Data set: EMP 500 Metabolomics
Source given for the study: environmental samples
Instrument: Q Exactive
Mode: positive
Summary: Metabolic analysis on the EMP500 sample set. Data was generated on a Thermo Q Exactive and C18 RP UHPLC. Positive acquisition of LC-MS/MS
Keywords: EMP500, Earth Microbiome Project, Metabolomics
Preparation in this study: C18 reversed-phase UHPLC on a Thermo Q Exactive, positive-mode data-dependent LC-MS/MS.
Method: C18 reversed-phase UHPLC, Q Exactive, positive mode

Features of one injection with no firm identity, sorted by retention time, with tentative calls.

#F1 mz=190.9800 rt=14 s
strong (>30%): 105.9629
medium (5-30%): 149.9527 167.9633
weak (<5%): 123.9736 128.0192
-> Likely inorganic or metal-containing ion.

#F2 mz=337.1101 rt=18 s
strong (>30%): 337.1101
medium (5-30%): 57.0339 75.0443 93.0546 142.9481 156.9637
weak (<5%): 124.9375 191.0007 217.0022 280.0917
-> Ion formula probably C11H22NaO10+. This ion alone may not settle the call.

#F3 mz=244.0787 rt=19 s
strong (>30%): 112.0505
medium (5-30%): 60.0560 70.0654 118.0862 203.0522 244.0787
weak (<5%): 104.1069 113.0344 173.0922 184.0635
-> Ion C8H15NNaO6+, likely [M+Na]+ of C8H15NO6; structure open.

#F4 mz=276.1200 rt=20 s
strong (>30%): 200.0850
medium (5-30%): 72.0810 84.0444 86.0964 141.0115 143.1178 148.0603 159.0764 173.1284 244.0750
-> Ion formula probably C10H18N3O6+. A better scan would help confirm this. Some main peaks are unassigned, so the spectrum may be mixed.

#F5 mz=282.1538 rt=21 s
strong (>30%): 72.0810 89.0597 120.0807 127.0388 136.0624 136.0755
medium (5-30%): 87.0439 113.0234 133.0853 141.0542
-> Ion formula probably C11H24NO7+. A better scan would help confirm this.
Fragment ions: 87.0439: C4H7O2+; 89.0597: C4H9O2+; 113.0234: C5H5O3+; 127.0388: C6H7O3+; 133.0853: C6H13O3+; 141.0542: C7H9O3+

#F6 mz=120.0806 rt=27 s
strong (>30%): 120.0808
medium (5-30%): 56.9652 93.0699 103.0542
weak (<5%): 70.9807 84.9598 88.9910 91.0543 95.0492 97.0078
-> Composition C8H10N+; not identified further. A better scan would help confirm this.
Fragment ions: 91.0543: C7H7+ (loss of CH3N); 93.0699: C7H9+ (loss of HCN); 103.0542: C8H7+ (loss of NH3); 120.0808: C8H10N+ precursor

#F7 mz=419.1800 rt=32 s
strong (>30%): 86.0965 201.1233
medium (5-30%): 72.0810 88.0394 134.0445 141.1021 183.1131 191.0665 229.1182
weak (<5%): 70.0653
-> Tentative formulas, best first: C21H27N2O7+ (92% of fragment height). The first would be C21H26N2O7 as [M+H]+. If C21H27N2O7+: main product ions: 229.1182 C10H17N2O4+, 201.1233 C9H17N2O3+, 191.0665 C6H11N2O5+, 183.1131 C9H15N2O2+, 141.1021 C7H13N2O+, 134.0445 C4H8NO4+, 88.0394 C3H6NO2+, 86.0965 C5H12N+, 72.0810 C4H10N+.

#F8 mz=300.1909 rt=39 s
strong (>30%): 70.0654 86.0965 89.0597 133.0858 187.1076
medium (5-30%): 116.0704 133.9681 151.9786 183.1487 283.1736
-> [M+H]+ of C14H25N3O4; a weak lead is Leu-Ala-Pro, CC(C)CC(N)C(=O)NC(C)C(=O)N1CCCC1C(=O)O or something close to it.
Fragment ions: 70.0654: C4H8N+; 86.0965: C5H12N+; 116.0704: C5H10NO2+; 183.1487: C10H19N2O+; 187.1076: C8H15N2O3+
Possible structures for C14H25N3O4 [M+H]+ (probability): Leu-Ala-Pro, CC(C)CC(N)C(=O)NC(C)C(=O)N1CCCC1C(=O)O 0.08; Ile-Ala-Pro, CCC(C)C(N)C(=O)NC(C)C(=O)N1CCCC1C(=O)O 0.05; other 0.87

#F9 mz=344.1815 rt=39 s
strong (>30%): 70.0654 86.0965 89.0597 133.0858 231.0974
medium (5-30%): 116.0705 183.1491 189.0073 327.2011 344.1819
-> Ion C15H26N3O6+, likely [M+H]+ of C15H25N3O6; structure open.
Fragment ions: 70.0654: C4H8N+; 86.0965: C5H12N+; 89.0597: C4H9O2+; 116.0705: C5H10NO2+; 133.0858: C6H13O3+; 183.1491: C10H19N2O+; 231.0974: C9H15N2O5+; 344.1819: C15H26N3O6+ precursor
Possible structures for C15H25N3O6 [M+H]+ (probability): Leu-Asp-Pro, CC(C)CC(N)C(=O)NC(CC(=O)O)C(=O)N1CCCC1C(=O)O 0.08; Ile-Asp-Pro, CCC(C)C(N)C(=O)NC(CC(=O)O)C(=O)N1CCCC1C(=O)O 0.06; other 0.86

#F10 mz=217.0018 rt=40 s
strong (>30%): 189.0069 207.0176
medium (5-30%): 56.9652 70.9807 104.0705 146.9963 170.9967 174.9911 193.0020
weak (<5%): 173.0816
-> Likely metal adduct ion.

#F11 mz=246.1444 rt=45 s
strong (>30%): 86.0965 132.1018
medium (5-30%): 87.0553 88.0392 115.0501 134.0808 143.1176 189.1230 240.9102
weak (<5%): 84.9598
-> [M+H]+ of C10H19N3O4; a weak lead is Gly-Gly-Leu, CC(C)CC(NC(=O)CNC(=O)CN)C(=O)O or something close to it. Likely class: Carboxylic acids and derivatives.
Fragment ions: 86.0965: C5H12N+; 87.0553: C3H7N2O+; 88.0392: C3H6NO2+; 115.0501: C4H7N2O2+; 132.1018: C6H14NO2+; 134.0808: C5H12NO3+; 143.1176: C7H15N2O+; 189.1230: C8H17N2O3+ (loss of C2H3NO)
Possible structures for C10H19N3O4 [M+H]+ (probability): Gly-Gly-Leu, CC(C)CC(NC(=O)CNC(=O)CN)C(=O)O 0.60; Gly-Gly-Ile, CCC(C)C(NC(=O)CNC(=O)CN)C(=O)O 0.04; other 0.36

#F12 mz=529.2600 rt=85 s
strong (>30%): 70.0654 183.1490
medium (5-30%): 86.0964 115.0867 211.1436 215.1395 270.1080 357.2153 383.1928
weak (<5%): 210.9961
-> Ion formula probably C22H37N6O9+.
Fragment ions: 70.0654: C4H8N+; 86.0964: C5H12N+; 115.0867: C5H11N2O+; 183.1490: C10H19N2O+; 211.1436: C11H19N2O2+; 215.1395: C10H19N2O3+; 270.1080: C11H16N3O5+; 383.1928: C17H27N4O6+

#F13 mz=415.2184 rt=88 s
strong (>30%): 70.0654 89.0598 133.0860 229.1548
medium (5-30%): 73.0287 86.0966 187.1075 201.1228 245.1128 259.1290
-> Ion C18H31N4O7+, likely [M+H]+ of C18H30N4O7; structure open. A better scan would help confirm this.
Fragment ions: 70.0654: C4H8N+; 73.0287: C3H5O2+; 86.0966: C5H12N+; 89.0598: C4H9O2+; 133.0860: C6H13O3+; 187.1075: C8H15N2O3+; 201.1228: C9H17N2O3+; 229.1548: C11H21N2O3+; 245.1128: C10H17N2O5+; 259.1290: C11H19N2O5+

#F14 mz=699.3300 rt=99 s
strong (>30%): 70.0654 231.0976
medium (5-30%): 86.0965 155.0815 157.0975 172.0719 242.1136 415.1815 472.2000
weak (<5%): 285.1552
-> Fragments with one fitting formula: 155.0815 C7H11N2O2+, 86.0965 C5H12N+, 70.0654 C4H8N+.

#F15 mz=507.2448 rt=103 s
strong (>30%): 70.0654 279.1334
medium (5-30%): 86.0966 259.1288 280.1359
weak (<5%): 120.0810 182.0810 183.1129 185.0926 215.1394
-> Ion C24H35N4O8+, likely [M+H]+ of C24H34N4O8; structure open.
Fragment ions: 70.0654: C4H8N+; 86.0966: C5H12N+; 259.1288: C11H19N2O5+; 279.1334: C14H19N2O4+
